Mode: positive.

{"spectrum_id": "F1", "charge_state": "1+", "precursor_mz": 156.1381, "ms2": [[58.066,100,"C3H8N+ (C6H10O lost)"],[59.069,61],[70.065,20,"C4H8N+ (C5H10O lost)"],[91.951,7]]}
Annotation: [M+H]+ of C9H17NO, probably Triacetonamine, CC1(C)CC(=O)CC(C)(C)N1. Elutes at 6.8 min. Collision energy 53.
Possible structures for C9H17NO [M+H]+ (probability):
  Triacetonamine, CC1(C)CC(=O)CC(C)(C)N1 0.86
  something else 0.14

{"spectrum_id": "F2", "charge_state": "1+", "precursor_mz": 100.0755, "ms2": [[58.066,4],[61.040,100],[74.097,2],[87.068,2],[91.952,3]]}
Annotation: Tentative composition C5H10NO+. This scan alone may not settle the call. Much of the strong signal is not assigned to this ion. Elutes at 6.8 min. Collision energy 53.

{"spectrum_id": "F3", "charge_state": "1+", "precursor_mz": 750.5408, "ms2": [[53.039,17,"C4H5+"],[55.018,11,"C3H3O+"],[55.055,56,"C4H7+"],[57.034,14,"C3H5O+"],[65.039,21,"C5H5+"],[67.055,100,"C5H7+"],[69.034,13,"C4H5O+"],[69.070,10,"C5H9+"],[79.054,76,"C6H7+"],[81.070,35,"C6H9+"],[91.054,98,"C7H7+"],[93.070,19,"C7H9+"],[95.049,47,"C6H7O+"],[95.086,16,"C7H11+"],[105.045,12],[105.070,34,"C8H9+"],[115.055,10,"C9H7+"],[117.070,8,"C9H9+"],[131.085,7],[151.174,6],[177.792,7],[236.857,7],[239.803,7],[361.274,17,"C23H37O3+"],[392.293,19,"C20H43NO4P+"],[554.708,8],[584.924,8],[611.539,11]]}
Annotation: Tentative composition C43H77NO7P+. Elutes at 6.8 min. Collision energy 53.

{"spectrum_id": "F4", "charge_state": "1+", "precursor_mz": 750.5408, "ms2": [[53.003,10,"C3HO+"],[53.039,26,"C4H5+"],[55.055,71,"C4H7+"],[57.034,10,"C3H5O+"],[65.039,22,"C5H5+"],[67.055,99,"C5H7+"],[68.058,12],[69.034,13,"C4H5O+"],[69.070,11,"C5H9+"],[75.092,9],[79.055,74,"C6H7+"],[81.070,29,"C6H9+"],[91.055,100,"C7H7+"],[91.948,27],[92.058,15],[93.070,13,"C7H9+"],[95.049,43,"C6H7O+"],[95.086,20,"C7H11+"],[105.046,14],[105.070,26,"C8H9+"],[128.062,15],[233.213,10],[390.278,16,"C20H41NO4P+"],[610.526,14]]}
Annotation: Tentative composition C43H77NO7P+. Elutes at 6.8 min. Collision energy 53.

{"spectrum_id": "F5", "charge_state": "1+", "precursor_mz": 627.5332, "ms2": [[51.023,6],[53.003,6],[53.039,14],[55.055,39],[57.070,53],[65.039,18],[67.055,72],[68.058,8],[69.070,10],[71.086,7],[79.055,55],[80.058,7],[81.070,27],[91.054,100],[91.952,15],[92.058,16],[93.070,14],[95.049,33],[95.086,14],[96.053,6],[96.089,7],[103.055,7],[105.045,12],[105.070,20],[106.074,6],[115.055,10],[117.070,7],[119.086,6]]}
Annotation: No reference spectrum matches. Tentative formulas, best first: C41H71O4+ (score 0.89, explains 83%). Assuming C41H71O4+: fragments: 119.086 C9H11+, 117.070 C9H9+, 115.055 C9H7+, 105.070 C8H9+, 103.055 C8H7+, 95.086 C7H11+, 95.049 C6H7O+, 93.070 C7H9+, 91.054 C7H7+, 81.070 C6H9+, 79.055 C6H7+, 71.086 C5H11+, 69.070 C5H9+, 67.055 C5H7+, 65.039 C5H5+, 57.070 C4H9+, 55.055 C4H7+, 53.039 C4H5+, 53.003 C3HO+, 51.023 C4H3+. Elutes at 7.0 min. Collision energy 53.

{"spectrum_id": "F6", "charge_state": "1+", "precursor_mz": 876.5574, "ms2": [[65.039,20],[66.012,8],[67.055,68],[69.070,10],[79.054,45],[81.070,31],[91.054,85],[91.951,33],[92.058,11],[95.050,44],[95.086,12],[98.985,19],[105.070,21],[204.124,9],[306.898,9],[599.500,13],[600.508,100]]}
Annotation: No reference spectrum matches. Formula: undetermined. Elutes at 7.1 min. Collision energy 53.

{"spectrum_id": "F7", "charge_state": "1+", "precursor_mz": 885.5471, "ms2": [[65.039,9,"C5H5+"],[67.055,32,"C5H7+"],[68.058,6],[79.055,36,"C6H7+"],[81.070,18,"C6H9+"],[91.055,100,"C7H7+"],[91.951,7],[92.058,19],[93.070,7,"C7H9+"],[95.050,26,"C6H7O+"],[95.086,6,"C7H11+"],[98.984,20,"H4O4P+"],[103.055,11,"C8H7+"],[105.045,5],[105.070,28,"C8H9+"],[115.055,41,"C9H7+"],[117.071,27,"C9H9+"],[118.074,7],[128.062,29,"C10H8+•"],[129.071,18],[130.079,5],[131.086,10,"C10H11+"],[141.070,15,"C11H9+"],[142.076,5],[143.086,6,"C11H11+"],[153.070,6,"C12H9+"],[625.518,12,"C34H74O7P+"],[626.525,59]]}
Annotation: Probably PI 38:5, C47H81O13P, as [M+H]+. Elutes at 7.2 min. Collision energy 53.

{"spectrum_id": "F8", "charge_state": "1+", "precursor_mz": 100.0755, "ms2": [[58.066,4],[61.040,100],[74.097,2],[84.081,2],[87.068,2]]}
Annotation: Tentative composition C5H10NO+. Much of the strong signal is not assigned to this ion. Elutes at 7.2 min. Collision energy 53.

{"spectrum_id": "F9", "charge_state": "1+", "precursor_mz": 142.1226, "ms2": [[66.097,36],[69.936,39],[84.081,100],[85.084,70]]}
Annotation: C8H16NO+; most likely C8H15NO as [M+H]+. No structure assigned. Much of the strong signal is not assigned to this ion. Elutes at 7.2 min. Collision energy 53.

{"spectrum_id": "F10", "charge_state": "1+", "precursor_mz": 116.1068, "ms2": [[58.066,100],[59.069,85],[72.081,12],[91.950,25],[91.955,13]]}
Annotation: Ion formula C6H14NO+; adduct and structure open. This scan alone may not settle the call. Much of the strong signal is not assigned to this ion. Elutes at 7.3 min. Collision energy 53.

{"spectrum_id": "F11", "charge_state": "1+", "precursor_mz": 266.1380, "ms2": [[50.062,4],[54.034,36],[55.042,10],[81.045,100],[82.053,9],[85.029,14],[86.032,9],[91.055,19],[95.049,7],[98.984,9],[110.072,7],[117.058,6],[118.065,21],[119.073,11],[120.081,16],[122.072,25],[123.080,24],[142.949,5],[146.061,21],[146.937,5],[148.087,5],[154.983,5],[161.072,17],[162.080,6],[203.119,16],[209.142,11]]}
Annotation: Ion formula C14H20NO4+; adduct and structure open. This scan alone may not settle the call. Elutes at 7.3 min. Collision energy 53.

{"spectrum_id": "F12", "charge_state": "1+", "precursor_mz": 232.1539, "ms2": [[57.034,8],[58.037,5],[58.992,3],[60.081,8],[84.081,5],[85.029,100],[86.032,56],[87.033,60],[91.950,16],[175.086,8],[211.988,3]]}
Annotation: Ion formula C11H22NO4+; adduct and structure open. Elutes at 7.5 min. Collision energy 53.

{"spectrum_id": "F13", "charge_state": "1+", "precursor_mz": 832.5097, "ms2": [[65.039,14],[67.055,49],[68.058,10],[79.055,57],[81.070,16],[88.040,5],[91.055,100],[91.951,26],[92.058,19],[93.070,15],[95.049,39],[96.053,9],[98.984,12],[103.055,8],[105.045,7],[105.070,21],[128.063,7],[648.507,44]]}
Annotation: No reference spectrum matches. Formula: undetermined. Elutes at 7.5 min. Collision energy 53.

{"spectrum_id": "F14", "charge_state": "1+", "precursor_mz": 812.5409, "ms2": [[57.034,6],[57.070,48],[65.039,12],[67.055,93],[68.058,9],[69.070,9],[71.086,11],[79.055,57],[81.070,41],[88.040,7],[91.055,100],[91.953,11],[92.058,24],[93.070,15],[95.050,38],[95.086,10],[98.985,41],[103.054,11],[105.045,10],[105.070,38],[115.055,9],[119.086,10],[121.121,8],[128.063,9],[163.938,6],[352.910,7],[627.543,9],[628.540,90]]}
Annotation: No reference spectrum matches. Formula: undetermined. Elutes at 7.5 min. Collision energy 53.

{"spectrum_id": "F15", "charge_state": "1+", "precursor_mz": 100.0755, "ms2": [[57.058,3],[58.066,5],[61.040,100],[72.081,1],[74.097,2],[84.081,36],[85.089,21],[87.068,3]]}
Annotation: Tentative composition C5H10NO+. Much of the strong signal is not assigned to this ion. Elutes at 7.5 min. Collision energy 53.

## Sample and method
Source: Rattus norvegicus
MS platform: Thermo Q Exactive Orbitrap
Preparation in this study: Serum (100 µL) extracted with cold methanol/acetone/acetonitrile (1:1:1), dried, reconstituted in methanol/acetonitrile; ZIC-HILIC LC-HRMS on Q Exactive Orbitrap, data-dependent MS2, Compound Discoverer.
Sample: time: 3 weeks treatment; treatment: fluoxetine; health: chronic social isolation (depression model); material: serum; dose: 15 mg/kg/day
Project: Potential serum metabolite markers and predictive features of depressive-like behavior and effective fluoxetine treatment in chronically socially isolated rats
